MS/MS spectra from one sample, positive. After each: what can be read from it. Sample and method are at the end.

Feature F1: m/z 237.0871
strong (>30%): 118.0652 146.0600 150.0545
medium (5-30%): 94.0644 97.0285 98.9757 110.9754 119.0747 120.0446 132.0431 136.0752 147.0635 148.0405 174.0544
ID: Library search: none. No confident formula. Fragments with one fitting formula: 118.0652 C8H8N+, 97.0285 C5H5O2+. Observed at 0.5 min.

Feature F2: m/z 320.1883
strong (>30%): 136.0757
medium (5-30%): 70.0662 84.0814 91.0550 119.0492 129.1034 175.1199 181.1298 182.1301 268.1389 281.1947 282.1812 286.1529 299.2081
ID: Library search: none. Tentative formulas, best first: C15H30NO4S+ (score 0.24, explains 42%). Fragments with one fitting formula: 91.0550 C7H7+, 84.0814 C5H10N+. Observed at 1.5 min.

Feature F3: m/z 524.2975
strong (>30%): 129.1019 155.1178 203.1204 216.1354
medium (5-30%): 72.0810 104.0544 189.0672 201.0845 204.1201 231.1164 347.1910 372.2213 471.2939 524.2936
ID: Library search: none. No confident formula. Fragments with one fitting formula: 72.0810 C4H10N+. Observed at 2.9 min.

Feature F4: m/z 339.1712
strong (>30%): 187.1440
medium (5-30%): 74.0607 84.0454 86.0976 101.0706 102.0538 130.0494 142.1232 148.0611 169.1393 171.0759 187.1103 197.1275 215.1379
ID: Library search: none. No confident formula. Fragments with one fitting formula: 142.1232 C8H16NO+, 130.0494 C5H8NO3+, 101.0706 C4H9N2O+, 74.0607 C3H8NO+. Observed at 3.1 min.

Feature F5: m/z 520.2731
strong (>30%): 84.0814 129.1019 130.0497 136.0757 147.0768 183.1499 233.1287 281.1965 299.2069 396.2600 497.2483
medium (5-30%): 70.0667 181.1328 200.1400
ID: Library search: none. No confident formula. Fragments with one fitting formula: 147.0768 C5H11N2O3+, 130.0497 C5H8NO3+, 84.0814 C5H10N+. Observed at 3.2 min.

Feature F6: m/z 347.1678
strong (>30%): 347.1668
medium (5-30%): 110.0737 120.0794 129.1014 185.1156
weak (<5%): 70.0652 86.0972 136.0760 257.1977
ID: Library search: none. No confident formula. Losses from the precursor: C6H10O5 to 185.1156. Fragments with one fitting formula: 136.0760 C8H10NO+, 86.0972 C5H12N+, 70.0652 C4H8N+. Observed at 3.4 min.

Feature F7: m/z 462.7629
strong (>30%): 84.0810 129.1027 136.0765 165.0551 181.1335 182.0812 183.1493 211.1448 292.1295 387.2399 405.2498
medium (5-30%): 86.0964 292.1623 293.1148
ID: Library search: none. No confident formula. Fragments with one fitting formula: 136.0765 C8H10NO+, 129.1027 C6H13N2O+, 86.0964 C5H12N+, 84.0810 C5H10N+. Observed at 3.7 min.

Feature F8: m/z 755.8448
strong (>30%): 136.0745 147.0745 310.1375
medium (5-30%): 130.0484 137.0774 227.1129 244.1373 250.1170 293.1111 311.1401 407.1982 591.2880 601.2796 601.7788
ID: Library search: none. No confident formula. Observed at 3.7 min.

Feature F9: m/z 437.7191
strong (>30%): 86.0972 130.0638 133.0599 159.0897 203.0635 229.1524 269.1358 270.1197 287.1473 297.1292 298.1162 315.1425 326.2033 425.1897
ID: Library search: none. No confident formula. Fragments with one fitting formula: 86.0972 C5H12N+. Observed at 3.8 min.

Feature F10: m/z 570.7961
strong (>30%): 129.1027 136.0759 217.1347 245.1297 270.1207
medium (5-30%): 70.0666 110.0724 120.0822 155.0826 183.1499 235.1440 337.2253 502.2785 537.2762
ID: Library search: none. No confident formula. Fragments with one fitting formula: 136.0759 C8H10NO+, 129.1027 C6H13N2O+. Observed at 3.9 min.

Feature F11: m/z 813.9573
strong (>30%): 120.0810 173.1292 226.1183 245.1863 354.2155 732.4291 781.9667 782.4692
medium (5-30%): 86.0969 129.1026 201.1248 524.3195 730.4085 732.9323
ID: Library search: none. No confident formula. Fragments with one fitting formula: 129.1026 C6H13N2O+, 120.0810 C8H10N+, 86.0969 C5H12N+. Observed at 4.6 min.

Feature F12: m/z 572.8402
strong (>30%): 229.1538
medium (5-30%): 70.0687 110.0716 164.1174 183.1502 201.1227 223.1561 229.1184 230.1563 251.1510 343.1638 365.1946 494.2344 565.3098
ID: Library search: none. No confident formula. Fragments with one fitting formula: 110.0716 C5H8N3+. Observed at 4.6 min.

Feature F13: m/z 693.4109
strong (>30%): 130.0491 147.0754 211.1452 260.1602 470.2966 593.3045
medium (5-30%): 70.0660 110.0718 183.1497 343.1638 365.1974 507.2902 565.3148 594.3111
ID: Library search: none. No confident formula. Fragments with one fitting formula: 70.0660 C4H8N+. Observed at 4.8 min.

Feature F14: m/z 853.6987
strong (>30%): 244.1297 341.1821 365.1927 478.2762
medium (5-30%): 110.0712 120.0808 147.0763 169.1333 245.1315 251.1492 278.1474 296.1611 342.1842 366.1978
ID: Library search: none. No confident formula. Fragments with one fitting formula: 147.0763 C5H11N2O3+, 120.0808 C8H10N+, 110.0712 C5H8N3+. Observed at 4.8 min.

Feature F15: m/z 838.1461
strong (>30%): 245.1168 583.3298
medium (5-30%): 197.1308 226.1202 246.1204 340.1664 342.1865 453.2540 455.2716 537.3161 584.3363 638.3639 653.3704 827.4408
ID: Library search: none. No confident formula. Observed at 5.0 min.

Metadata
Source: Bos taurus (cow) with fermenting bacteria
Instrument: maXis
Sample metadata: material: yogurt; brand: Sun Valley Dairy; method: C18 reverse phase, positive ESI, maXis Impact; extract: ethanol-water (19:1)
Dataset: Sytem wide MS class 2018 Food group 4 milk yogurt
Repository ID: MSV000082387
